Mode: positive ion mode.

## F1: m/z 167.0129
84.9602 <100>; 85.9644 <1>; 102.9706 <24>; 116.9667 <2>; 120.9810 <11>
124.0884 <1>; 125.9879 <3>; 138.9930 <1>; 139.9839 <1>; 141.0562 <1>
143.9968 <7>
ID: Likely inorganic or metal-containing ion. (p = 0.80). Elutes at 2.8 min.

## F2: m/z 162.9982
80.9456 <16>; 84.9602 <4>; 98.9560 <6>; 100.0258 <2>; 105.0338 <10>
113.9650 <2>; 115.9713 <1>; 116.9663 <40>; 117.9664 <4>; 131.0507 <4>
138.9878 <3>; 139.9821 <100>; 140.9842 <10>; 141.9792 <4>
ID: Likely inorganic or metal-containing ion. (p = 0.80). Elutes at 2.8 min.

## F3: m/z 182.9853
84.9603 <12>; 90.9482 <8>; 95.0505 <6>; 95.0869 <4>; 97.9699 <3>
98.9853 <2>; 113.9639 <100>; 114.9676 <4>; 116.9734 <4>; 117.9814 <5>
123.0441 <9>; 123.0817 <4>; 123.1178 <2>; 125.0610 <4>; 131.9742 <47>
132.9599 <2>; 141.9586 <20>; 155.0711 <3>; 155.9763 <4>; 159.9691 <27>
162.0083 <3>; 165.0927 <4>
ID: Likely inorganic or metal-containing ion. (p = 0.80). Elutes at 2.8 min.

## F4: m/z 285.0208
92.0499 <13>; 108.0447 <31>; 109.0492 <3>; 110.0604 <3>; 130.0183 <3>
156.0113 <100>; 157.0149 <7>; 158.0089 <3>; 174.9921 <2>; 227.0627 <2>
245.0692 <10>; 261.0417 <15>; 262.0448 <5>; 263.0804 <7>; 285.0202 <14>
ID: Likely Sulfachloropyridazine, Nc1ccc(S(=O)(=O)Nc2ccc(Cl)nn2)cc1 (C10H9ClN4O2S, [M+H]+). (p = 0.89). Elutes at 2.8 min.
Chance of each structure for C10H9ClN4O2S [M+H]+: Sulfachloropyridazine, Nc1ccc(S(=O)(=O)Nc2ccc(Cl)nn2)cc1 0.89; Sulfaclozine, Nc1ccc(S(=O)(=O)Nc2cncc(Cl)n2)cc1 0.04; other 0.07
Assigned peaks: m/z 285.0202 C10H10ClN4O2S+ (precursor); m/z 156.0113 C6H6NO2S+ (loss of C4H4ClN3); m/z 108.0447 C6H6NO+ (loss of C4H4ClN3OS); m/z 92.0499 C6H6N+ (loss of C4H4ClN3O2S)

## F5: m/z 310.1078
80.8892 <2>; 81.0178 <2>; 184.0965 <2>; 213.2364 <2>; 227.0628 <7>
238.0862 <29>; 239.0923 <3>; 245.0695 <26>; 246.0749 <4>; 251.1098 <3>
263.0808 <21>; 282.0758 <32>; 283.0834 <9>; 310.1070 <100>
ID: C18H16NO4+; most likely C18H15NO4 as [M+H]+. No structure assigned. This scan alone may not settle the call. (p = 0.73). Elutes at 2.8 min.
Assigned peaks: m/z 310.1070 C18H16NO4+ (precursor); m/z 282.0758 C16H12NO4+ (loss of C2H4); m/z 245.0695 C13H11NO4+•; m/z 238.0862 C15H12NO2+ (loss of C3H4O2); m/z 81.0178 CH5O4+

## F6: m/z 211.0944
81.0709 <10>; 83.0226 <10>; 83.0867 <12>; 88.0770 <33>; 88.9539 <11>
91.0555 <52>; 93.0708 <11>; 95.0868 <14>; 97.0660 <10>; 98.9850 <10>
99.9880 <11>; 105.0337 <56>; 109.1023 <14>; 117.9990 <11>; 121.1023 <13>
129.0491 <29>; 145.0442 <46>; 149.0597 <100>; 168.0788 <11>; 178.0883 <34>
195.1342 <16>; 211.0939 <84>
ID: Best ion formula, uncertain: C9H16NaO4+. This scan alone may not settle the call. Elutes at 2.8 min.

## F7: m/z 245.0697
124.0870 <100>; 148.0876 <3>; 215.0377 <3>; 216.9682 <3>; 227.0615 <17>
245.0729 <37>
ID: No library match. Formula candidates: C8H13N4O3S+ (score 0.40, explains 61%). Small ions: 124.0870 C6H10N3+. Elutes at 2.9 min.

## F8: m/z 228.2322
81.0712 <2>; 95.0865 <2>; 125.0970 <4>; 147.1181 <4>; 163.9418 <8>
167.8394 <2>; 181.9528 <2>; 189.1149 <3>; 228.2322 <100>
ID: Best ion formula, uncertain: C14H30NO+. This scan alone may not settle the call. Elutes at 2.9 min.

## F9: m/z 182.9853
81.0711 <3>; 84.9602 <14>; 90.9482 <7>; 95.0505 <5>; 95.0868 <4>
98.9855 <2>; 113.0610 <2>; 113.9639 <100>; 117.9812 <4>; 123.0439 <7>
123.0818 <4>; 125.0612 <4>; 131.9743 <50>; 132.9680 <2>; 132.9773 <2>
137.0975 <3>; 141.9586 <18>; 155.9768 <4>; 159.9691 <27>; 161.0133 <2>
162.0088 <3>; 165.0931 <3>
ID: Likely inorganic or metal-containing ion. (p = 0.80). Elutes at 2.9 min.

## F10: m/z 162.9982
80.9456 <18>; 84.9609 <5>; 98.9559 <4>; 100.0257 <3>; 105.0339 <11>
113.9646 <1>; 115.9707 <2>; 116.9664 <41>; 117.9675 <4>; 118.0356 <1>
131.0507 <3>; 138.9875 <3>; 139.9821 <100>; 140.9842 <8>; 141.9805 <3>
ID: Likely inorganic or metal-containing ion. (p = 0.80). Elutes at 2.9 min.

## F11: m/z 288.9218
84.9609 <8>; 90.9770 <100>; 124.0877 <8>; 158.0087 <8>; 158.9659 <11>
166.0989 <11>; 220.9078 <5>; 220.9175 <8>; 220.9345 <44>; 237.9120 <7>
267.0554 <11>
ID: Likely inorganic or metal-containing ion. (p = 0.80). Elutes at 2.9 min.

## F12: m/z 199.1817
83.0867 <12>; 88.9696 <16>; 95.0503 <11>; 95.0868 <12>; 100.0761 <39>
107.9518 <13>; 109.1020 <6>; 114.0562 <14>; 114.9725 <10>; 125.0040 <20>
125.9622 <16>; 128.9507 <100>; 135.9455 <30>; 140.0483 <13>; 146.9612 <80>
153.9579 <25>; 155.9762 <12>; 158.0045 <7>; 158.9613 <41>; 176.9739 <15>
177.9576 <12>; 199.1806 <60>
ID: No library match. No confident formula. Small ions: 109.1020 C8H13+, 100.0761 C5H10NO+. Elutes at 2.9 min.

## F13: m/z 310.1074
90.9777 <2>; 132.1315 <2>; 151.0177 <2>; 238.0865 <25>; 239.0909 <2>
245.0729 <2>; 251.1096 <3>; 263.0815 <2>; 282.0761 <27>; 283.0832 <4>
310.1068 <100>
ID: C18H16NO4+; most likely C18H15NO4 as [M+H]+. No structure assigned. (p = 0.79). Elutes at 2.9 min.
Chance of each structure for C18H15NO4 [M+H]+: ethyl 4-(1,3-dioxo-4H-isoquinolin-2-yl)benzoate, CCOC(=O)c1ccc(N2C(=O)Cc3ccccc3C2=O)cc1 0.12; other 0.88
Assigned peaks: m/z 310.1068 C18H16NO4+ (precursor); m/z 282.0761 C16H12NO4+ (loss of C2H4); m/z 238.0865 C15H12NO2+ (loss of C3H4O2)

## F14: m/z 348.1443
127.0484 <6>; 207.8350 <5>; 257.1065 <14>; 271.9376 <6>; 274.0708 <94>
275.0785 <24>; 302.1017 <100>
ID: Best ion formula, uncertain: C18H22NO6+. (p = 0.74). Elutes at 2.9 min.
Chance of each structure for C18H21NO6 [M+H]+: CCOC(=O)C1=C(O)C(=Cc2cc(OC)c(OC)c(OC)c2)N=C1C 0.15; CCOC(=O)CCc1c(C)c2ccc(OCC(N)=O)c(C)c2oc1=O 0.04; other 0.81
Assigned peaks: m/z 275.0785 C14H13NO5+•; m/z 274.0708 C14H12NO5+ (loss of C4H10O)

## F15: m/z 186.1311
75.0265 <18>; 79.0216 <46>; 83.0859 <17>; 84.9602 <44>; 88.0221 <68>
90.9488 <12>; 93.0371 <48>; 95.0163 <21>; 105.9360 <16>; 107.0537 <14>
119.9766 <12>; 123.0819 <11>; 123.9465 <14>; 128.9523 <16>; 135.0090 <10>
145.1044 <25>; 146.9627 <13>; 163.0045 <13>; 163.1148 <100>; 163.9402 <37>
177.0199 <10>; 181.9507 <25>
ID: Best ion formula, uncertain: C10H20NS+. Some main peaks are unassigned, so the spectrum may be mixed. Elutes at 2.9 min.

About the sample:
Acquired on: Orbitrap (Q-Exactive)
Preparation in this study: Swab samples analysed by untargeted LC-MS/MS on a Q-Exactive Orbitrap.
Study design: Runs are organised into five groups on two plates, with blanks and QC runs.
Sample metadata: run type: pooled QC
Accession: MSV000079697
